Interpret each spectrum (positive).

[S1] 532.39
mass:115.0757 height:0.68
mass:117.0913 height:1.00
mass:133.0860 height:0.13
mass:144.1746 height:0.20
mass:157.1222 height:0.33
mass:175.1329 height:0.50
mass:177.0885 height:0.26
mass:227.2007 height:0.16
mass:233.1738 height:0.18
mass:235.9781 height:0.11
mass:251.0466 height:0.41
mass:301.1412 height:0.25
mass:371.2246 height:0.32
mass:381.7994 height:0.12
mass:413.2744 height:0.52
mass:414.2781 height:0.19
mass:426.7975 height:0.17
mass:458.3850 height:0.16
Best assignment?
Low-mass fragments fit 117.0913 C6H13O2+, 115.0757 C6H11O2+. Formula: undetermined. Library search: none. It comes off at 49.6 min.

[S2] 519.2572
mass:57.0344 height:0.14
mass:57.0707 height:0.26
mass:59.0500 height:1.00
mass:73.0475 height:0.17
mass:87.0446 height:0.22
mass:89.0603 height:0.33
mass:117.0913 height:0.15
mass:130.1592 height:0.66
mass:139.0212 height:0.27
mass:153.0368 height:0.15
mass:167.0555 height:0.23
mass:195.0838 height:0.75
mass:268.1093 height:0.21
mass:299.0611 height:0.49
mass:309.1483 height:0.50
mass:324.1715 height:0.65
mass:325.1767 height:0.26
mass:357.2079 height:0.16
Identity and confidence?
Low-mass fragments fit 130.1592 C8H20N+, 117.0913 C6H13O2+, 89.0603 C4H9O2+, 87.0446 C4H7O2+, 59.0500 C3H7O+. Often a marker: 89.0603 (polyethylene glycol unit); isomers are possible. Formula: undetermined. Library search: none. It comes off at 49.6 min.

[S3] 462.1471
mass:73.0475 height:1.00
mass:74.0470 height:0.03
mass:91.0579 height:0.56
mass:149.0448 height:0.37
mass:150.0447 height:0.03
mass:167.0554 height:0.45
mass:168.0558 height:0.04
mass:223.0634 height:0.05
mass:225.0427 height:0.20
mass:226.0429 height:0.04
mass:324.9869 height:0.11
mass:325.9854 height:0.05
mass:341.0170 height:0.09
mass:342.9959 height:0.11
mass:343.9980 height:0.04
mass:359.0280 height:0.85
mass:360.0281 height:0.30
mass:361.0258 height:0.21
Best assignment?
Reads as siloxane background ion. It comes off at 49.4 min.

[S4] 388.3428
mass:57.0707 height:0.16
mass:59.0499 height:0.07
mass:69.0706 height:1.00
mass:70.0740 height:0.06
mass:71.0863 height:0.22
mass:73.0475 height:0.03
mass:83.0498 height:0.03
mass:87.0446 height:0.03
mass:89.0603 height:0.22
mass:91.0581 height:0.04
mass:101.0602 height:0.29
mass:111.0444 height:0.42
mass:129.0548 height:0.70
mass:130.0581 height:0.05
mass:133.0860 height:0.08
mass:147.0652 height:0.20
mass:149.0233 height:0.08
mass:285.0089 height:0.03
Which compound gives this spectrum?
Low-mass fragments fit 129.0548 C6H9O3+, 111.0444 C6H7O2+, 101.0602 C5H9O2+, 89.0603 C4H9O2+, 71.0863 C5H11+, 69.0706 C5H9+, 59.0499 C3H7O+, 57.0707 C4H9+. Often a marker: 89.0603 (polyethylene glycol unit); isomers are possible. Formula: undetermined. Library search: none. It comes off at 49.6 min.

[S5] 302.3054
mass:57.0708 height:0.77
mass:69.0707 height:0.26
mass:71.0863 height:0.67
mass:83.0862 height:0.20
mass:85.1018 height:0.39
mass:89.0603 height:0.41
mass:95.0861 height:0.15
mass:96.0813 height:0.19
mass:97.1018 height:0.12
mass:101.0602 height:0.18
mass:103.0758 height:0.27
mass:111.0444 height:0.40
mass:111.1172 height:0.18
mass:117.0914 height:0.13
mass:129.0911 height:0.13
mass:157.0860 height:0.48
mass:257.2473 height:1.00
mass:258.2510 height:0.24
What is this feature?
Low-mass fragments fit 117.0914 C6H13O2+, 103.0758 C5H11O2+, 101.0602 C5H9O2+, 97.1018 C7H13+, 96.0813 C6H10N+, 95.0861 C7H11+, 89.0603 C4H9O2+, 85.1018 C6H13+, 83.0862 C6H11+, 71.0863 C5H11+, 69.0707 C5H9+. Often a marker: 89.0603 (polyethylene glycol unit); isomers are possible. Formula: undetermined. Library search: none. It comes off at 49.7 min.

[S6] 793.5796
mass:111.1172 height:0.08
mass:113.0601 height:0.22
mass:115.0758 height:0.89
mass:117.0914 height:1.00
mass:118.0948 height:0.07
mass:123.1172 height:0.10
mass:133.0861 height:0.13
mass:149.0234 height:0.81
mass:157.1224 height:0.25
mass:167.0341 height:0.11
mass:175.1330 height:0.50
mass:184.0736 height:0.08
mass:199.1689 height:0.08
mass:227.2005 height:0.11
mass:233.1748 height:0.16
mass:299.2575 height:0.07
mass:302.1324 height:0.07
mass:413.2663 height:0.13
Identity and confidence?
Low-mass fragments fit 123.1172 C9H15+, 117.0914 C6H13O2+, 115.0758 C6H11O2+, 113.0601 C6H9O2+, 111.1172 C8H15+. Formula: undetermined. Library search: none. It comes off at 49.7 min.

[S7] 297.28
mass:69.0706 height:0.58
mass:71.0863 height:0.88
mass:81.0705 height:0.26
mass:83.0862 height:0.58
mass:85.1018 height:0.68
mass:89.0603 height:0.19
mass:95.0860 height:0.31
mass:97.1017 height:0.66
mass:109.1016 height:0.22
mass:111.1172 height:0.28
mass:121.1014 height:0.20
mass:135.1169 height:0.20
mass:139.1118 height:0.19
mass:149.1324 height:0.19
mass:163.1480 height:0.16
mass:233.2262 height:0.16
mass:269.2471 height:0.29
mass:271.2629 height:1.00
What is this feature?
Low-mass fragments fit 111.1172 C8H15+, 109.1016 C8H13+, 97.1017 C7H13+, 95.0860 C7H11+, 89.0603 C4H9O2+, 85.1018 C6H13+, 83.0862 C6H11+, 81.0705 C6H9+, 71.0863 C5H11+, 69.0706 C5H9+. Often a marker: 89.0603 (polyethylene glycol unit); isomers are possible. Formula: undetermined. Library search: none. It comes off at 49.4 min.

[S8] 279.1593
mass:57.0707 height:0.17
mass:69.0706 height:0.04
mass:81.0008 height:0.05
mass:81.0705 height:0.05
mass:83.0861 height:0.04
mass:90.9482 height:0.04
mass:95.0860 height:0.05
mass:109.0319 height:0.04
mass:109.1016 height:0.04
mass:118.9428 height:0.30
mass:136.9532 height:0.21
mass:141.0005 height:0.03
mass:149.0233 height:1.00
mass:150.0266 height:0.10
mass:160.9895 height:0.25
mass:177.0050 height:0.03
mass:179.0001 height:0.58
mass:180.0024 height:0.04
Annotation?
Low-mass fragments fit 95.0860 C7H11+, 57.0707 C4H9+. Formula: undetermined. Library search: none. It comes off at 49.6 min.

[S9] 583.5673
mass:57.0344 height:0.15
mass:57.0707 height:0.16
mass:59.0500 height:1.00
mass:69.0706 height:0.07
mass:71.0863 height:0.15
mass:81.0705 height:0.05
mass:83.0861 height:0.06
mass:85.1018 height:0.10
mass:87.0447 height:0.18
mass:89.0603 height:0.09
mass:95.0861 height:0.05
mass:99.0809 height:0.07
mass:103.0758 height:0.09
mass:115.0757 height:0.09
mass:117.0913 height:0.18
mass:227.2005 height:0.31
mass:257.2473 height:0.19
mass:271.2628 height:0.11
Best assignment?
Low-mass fragments fit 117.0913 C6H13O2+, 115.0757 C6H11O2+, 103.0758 C5H11O2+, 99.0809 C6H11O+, 95.0861 C7H11+, 89.0603 C4H9O2+, 87.0447 C4H7O2+, 85.1018 C6H13+, 83.0861 C6H11+, 81.0705 C6H9+, 71.0863 C5H11+, 69.0706 C5H9+, 59.0500 C3H7O+, 57.0707 C4H9+. Formula: undetermined. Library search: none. It comes off at 49.6 min.

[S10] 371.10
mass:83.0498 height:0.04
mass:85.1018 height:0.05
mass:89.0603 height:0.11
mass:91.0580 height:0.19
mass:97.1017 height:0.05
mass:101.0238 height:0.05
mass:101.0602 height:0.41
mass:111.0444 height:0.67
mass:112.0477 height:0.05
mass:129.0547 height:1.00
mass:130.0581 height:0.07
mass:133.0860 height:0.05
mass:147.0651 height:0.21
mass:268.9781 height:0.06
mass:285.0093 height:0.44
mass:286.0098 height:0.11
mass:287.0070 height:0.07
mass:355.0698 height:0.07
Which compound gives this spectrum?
Low-mass fragments fit 111.0444 C6H7O2+, 101.0602 C5H9O2+, 101.0238 C4H5O3+, 89.0603 C4H9O2+. Formula: undetermined. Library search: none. It comes off at 49.4 min.

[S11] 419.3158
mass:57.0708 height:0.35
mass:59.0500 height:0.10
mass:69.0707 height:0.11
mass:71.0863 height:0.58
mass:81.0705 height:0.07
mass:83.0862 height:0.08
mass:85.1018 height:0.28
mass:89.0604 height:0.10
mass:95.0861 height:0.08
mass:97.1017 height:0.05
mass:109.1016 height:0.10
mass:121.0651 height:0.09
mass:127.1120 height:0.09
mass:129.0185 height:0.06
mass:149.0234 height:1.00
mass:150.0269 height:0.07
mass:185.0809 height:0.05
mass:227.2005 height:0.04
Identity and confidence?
Low-mass fragments fit 127.1120 C8H15O+, 121.0651 C8H9O+, 109.1016 C8H13+, 95.0861 C7H11+, 89.0604 C4H9O2+, 85.1018 C6H13+, 83.0862 C6H11+, 81.0705 C6H9+, 71.0863 C5H11+, 69.0707 C5H9+, 59.0500 C3H7O+. Formula: undetermined. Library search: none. It comes off at 49.5 min.

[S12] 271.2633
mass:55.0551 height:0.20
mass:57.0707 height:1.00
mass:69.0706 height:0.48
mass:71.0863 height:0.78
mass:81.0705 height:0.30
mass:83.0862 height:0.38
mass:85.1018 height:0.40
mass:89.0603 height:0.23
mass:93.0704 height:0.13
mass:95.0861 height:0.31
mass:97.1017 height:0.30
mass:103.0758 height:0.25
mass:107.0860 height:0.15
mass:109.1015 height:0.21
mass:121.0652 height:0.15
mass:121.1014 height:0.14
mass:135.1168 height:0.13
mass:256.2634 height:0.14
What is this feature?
Low-mass fragments fit 103.0758 C5H11O2+, 97.1017 C7H13+, 89.0603 C4H9O2+, 85.1018 C6H13+, 83.0862 C6H11+, 71.0863 C5H11+, 69.0706 C5H9+. Often a marker: 89.0603 (polyethylene glycol unit); isomers are possible. Formula: undetermined. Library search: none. It comes off at 49.4 min.

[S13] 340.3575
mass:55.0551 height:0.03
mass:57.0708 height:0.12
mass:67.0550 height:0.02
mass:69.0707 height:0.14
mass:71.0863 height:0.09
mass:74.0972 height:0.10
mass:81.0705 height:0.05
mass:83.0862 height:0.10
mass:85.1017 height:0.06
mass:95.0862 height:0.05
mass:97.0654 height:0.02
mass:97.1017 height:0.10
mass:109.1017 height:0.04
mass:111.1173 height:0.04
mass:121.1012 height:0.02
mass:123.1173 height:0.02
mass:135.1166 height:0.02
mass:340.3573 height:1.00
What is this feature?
Low-mass fragments fit 123.1173 C9H15+, 121.1012 C9H13+, 111.1173 C8H15+, 109.1017 C8H13+, 97.1017 C7H13+, 97.0654 C6H9O+, 95.0862 C7H11+, 85.1017 C6H13+, 83.0862 C6H11+, 81.0705 C6H9+, 74.0972 C4H12N+, 71.0863 C5H11+, 69.0707 C5H9+, 67.0550 C5H7+, 55.0551 C4H7+. Formula: undetermined. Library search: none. It comes off at 49.6 min.

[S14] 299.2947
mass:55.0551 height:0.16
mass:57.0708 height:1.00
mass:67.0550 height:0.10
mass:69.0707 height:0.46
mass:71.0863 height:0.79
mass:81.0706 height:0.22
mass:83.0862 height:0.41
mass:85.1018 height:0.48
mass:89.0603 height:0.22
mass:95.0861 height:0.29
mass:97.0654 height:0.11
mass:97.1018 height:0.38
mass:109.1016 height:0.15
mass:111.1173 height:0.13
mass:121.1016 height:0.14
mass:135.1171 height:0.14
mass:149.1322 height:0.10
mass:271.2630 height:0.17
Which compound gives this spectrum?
Low-mass fragments fit 111.1173 C8H15+, 97.1018 C7H13+, 97.0654 C6H9O+, 95.0861 C7H11+, 89.0603 C4H9O2+, 85.1018 C6H13+, 83.0862 C6H11+, 81.0706 C6H9+, 71.0863 C5H11+, 69.0707 C5H9+, 67.0550 C5H7+. Often a marker: 89.0603 (polyethylene glycol unit); isomers are possible. Formula: undetermined. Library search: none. It comes off at 49.6 min.

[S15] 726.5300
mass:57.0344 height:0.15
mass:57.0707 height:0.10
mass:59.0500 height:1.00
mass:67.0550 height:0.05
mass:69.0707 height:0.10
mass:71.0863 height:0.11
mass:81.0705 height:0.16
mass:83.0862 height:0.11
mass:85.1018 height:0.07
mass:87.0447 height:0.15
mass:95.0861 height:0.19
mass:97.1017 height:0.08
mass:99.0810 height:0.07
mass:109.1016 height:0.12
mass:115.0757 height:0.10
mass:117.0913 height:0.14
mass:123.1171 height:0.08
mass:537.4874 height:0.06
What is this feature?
Low-mass fragments fit 123.1171 C9H15+, 117.0913 C6H13O2+, 115.0757 C6H11O2+, 109.1016 C8H13+, 99.0810 C6H11O+, 97.1017 C7H13+, 95.0861 C7H11+, 87.0447 C4H7O2+, 85.1018 C6H13+, 83.0862 C6H11+, 81.0705 C6H9+, 71.0863 C5H11+, 69.0707 C5H9+, 67.0550 C5H7+, 59.0500 C3H7O+, 57.0707 C4H9+. Formula: undetermined. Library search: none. It comes off at 49.6 min.

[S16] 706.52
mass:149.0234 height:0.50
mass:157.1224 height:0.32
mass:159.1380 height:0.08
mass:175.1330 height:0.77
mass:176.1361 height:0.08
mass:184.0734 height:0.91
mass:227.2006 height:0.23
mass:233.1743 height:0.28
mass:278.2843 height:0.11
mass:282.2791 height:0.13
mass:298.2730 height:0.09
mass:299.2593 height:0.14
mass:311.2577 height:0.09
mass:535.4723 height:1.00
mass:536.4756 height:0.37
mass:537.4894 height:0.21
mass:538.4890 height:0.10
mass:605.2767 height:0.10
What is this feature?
Formula: undetermined. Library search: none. It comes off at 49.6 min.

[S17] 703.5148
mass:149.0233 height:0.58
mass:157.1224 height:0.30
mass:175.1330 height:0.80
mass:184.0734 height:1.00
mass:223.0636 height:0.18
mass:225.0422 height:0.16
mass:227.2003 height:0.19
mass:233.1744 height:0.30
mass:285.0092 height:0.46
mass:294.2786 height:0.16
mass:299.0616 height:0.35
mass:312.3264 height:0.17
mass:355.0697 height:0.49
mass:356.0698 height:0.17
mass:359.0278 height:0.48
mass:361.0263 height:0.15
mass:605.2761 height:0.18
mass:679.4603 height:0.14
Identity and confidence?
Reads as siloxane background ion. It comes off at 49.4 min.

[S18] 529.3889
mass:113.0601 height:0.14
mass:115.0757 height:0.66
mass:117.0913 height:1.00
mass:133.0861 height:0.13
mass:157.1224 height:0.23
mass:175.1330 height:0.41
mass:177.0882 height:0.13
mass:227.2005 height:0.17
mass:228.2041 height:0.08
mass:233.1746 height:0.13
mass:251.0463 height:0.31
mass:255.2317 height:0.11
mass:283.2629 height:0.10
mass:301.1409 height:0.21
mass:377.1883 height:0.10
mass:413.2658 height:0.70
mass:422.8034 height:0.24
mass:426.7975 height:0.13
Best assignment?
Low-mass fragments fit 117.0913 C6H13O2+, 115.0757 C6H11O2+, 113.0601 C6H9O2+. Formula: undetermined. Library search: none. It comes off at 49.6 min.

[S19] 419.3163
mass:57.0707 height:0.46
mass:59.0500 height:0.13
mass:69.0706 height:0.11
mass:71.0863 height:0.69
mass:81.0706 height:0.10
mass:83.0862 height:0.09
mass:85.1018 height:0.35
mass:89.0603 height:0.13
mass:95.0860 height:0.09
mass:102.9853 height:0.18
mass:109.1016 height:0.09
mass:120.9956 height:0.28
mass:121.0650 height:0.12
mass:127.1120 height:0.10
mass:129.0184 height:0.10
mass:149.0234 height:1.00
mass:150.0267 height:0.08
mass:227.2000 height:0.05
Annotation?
Low-mass fragments fit 127.1120 C8H15O+, 121.0650 C8H9O+, 109.1016 C8H13+, 95.0860 C7H11+, 89.0603 C4H9O2+, 85.1018 C6H13+, 83.0862 C6H11+, 81.0706 C6H9+, 71.0863 C5H11+, 69.0706 C5H9+, 59.0500 C3H7O+. Formula: undetermined. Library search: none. It comes off at 49.7 min.

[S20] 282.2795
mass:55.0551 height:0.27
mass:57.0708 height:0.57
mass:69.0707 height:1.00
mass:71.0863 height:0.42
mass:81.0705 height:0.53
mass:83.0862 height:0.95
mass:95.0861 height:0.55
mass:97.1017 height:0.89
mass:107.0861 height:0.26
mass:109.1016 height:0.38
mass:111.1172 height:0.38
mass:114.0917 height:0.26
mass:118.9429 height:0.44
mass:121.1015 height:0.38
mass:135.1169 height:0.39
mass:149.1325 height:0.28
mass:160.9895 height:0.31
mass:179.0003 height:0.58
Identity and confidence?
Low-mass fragments fit 114.0917 C6H12NO+, 111.1172 C8H15+, 109.1016 C8H13+, 97.1017 C7H13+, 95.0861 C7H11+, 83.0862 C6H11+, 81.0705 C6H9+, 71.0863 C5H11+, 69.0707 C5H9+. Formula: undetermined. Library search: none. It comes off at 49.5 min.

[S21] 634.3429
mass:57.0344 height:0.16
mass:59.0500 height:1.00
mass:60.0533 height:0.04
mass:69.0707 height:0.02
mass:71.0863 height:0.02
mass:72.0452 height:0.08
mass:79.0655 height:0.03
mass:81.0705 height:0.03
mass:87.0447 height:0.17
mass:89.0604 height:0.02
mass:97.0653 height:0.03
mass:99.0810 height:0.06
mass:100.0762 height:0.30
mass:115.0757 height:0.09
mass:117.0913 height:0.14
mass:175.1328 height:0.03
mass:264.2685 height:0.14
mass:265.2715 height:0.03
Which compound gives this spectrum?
Low-mass fragments fit 117.0913 C6H13O2+, 115.0757 C6H11O2+, 100.0762 C5H10NO+, 99.0810 C6H11O+, 87.0447 C4H7O2+, 72.0452 C3H6NO+, 59.0500 C3H7O+. Formula: undetermined. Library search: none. It comes off at 49.5 min.

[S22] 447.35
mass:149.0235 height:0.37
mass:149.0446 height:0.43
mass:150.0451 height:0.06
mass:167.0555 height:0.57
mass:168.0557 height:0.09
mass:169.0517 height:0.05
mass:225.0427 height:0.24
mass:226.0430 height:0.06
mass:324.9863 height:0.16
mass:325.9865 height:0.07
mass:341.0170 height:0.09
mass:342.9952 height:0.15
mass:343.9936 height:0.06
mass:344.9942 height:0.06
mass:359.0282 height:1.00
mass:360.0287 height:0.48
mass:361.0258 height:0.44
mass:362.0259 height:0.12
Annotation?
Reads as siloxane background ion. It comes off at 49.4 min.

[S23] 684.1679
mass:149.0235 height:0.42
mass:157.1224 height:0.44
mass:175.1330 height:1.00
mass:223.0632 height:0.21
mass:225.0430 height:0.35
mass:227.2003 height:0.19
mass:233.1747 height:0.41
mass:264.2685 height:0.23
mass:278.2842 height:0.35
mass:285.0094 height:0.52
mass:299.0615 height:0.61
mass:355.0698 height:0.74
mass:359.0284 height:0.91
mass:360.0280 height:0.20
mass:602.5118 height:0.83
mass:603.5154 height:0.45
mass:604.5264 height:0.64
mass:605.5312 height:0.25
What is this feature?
Reads as siloxane background ion. It comes off at 49.6 min.

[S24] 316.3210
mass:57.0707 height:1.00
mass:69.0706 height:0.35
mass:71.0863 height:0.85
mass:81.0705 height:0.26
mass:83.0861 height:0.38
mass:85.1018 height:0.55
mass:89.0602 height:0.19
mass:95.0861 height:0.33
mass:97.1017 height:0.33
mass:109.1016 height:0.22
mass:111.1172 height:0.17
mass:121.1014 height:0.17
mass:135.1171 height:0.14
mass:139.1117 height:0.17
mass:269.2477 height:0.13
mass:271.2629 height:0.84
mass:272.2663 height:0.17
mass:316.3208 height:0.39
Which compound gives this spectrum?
Low-mass fragments fit 111.1172 C8H15+, 109.1016 C8H13+, 97.1017 C7H13+, 95.0861 C7H11+, 89.0602 C4H9O2+, 85.1018 C6H13+, 83.0861 C6H11+, 81.0705 C6H9+, 71.0863 C5H11+, 69.0706 C5H9+, 57.0707 C4H9+. Often a marker: 89.0602 (polyethylene glycol unit); isomers are possible. Formula: undetermined. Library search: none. It comes off at 49.5 min.

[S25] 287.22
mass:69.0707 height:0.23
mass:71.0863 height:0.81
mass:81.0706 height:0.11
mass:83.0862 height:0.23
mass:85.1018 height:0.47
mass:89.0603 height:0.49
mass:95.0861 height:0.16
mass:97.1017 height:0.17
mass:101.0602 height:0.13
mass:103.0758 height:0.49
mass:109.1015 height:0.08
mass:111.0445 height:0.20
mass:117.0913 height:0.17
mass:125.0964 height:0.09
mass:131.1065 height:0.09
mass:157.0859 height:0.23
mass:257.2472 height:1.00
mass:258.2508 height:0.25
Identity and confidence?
Low-mass fragments fit 125.0964 C8H13O+, 117.0913 C6H13O2+, 85.1018 C6H13+, 83.0862 C6H11+, 81.0706 C6H9+, 71.0863 C5H11+, 69.0707 C5H9+. Formula: undetermined. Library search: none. It comes off at 49.4 min.

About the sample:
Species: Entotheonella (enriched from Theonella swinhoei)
MS platform: Q Exactive
Preparation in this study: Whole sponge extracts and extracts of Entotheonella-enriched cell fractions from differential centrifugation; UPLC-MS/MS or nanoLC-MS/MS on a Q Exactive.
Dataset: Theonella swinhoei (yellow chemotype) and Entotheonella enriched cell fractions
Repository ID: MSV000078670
